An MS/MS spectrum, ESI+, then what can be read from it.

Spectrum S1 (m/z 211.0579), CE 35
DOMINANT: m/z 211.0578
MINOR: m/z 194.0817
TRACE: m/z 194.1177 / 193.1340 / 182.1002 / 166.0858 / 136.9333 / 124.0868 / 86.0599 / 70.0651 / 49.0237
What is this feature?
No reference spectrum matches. No confident formula. tR 277 s.

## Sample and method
MS platform: Thermo Orbitrap Exploris 480
Run type: pooled QC
Sample: chromatography: Reversed phase; ACQUITY UPLC HSS C18 (100 x 2.1mm,1.8um); material: Urine
Data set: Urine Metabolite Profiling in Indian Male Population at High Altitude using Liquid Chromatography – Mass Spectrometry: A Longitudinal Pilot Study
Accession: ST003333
